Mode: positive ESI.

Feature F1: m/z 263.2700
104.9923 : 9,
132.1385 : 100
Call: Ion formula probably C14H35N2O2+. Retention 33.6 min.
Annotated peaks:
  132.1385 C7H18NO+

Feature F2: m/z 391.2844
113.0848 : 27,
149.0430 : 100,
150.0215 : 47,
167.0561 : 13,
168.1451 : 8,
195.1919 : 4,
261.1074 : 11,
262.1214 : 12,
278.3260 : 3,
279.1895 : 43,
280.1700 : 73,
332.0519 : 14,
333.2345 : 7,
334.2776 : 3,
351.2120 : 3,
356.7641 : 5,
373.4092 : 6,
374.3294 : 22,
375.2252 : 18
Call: Ion formula probably C24H39O4+. This scan alone may not settle the call. Some main peaks are unassigned, so the spectrum may be mixed. Retention 34.0 min.

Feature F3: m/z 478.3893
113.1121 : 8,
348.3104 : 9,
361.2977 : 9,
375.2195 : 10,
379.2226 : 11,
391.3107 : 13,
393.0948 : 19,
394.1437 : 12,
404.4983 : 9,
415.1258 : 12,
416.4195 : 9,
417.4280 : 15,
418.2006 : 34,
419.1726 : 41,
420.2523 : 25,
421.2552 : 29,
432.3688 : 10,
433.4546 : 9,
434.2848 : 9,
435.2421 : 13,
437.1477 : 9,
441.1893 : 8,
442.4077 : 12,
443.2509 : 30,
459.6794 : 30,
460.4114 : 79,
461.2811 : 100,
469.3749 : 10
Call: Ion formula probably C29H52NO4+. This scan alone may not settle the call. Retention 33.0 min.

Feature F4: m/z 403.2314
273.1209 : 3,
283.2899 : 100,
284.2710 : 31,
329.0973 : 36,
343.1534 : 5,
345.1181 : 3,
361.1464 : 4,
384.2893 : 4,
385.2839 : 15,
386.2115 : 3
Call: Ion formula probably C20H35O8+. This scan alone may not settle the call. Some main peaks are unassigned, so the spectrum may be mixed. Retention 34.0 min.

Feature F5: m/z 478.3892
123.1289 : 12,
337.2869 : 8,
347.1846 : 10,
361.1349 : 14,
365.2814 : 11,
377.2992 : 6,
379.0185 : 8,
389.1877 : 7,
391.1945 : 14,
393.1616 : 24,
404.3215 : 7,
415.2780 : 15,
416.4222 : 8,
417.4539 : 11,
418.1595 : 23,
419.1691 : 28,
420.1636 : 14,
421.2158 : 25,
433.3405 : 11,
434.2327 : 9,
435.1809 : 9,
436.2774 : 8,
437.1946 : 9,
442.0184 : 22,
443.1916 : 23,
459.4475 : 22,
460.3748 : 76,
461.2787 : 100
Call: Ion formula probably C29H52NO4+. Retention 33.6 min.

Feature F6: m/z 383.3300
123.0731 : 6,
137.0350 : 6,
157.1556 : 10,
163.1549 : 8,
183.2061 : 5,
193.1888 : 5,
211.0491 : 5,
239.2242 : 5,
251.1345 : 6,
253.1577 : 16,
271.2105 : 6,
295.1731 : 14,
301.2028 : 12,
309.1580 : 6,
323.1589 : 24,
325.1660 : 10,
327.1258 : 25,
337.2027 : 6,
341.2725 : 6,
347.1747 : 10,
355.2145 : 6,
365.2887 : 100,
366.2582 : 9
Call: Ion formula probably C27H43O+. This scan alone may not settle the call. Retention 32.9 min.

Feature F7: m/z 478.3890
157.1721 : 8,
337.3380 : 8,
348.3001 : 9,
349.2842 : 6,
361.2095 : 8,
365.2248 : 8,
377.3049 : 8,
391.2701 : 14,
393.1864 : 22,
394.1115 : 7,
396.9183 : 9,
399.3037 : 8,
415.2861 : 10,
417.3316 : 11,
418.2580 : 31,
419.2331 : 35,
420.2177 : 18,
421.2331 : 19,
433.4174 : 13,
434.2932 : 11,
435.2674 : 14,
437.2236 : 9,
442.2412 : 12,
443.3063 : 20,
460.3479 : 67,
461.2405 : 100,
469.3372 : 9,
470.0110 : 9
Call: Ion formula probably C29H52NO4+. Retention 34.0 min.

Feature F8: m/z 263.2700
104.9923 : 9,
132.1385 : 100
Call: Ion formula probably C14H35N2O2+. Retention 32.6 min.
Annotated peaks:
  132.1385 C7H18NO+

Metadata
Species: Homo sapiens
Instrument: LTQ Velos ETD
Material: blood plasma
Method: LC-MS/MS lipidomics, positive mode
Study: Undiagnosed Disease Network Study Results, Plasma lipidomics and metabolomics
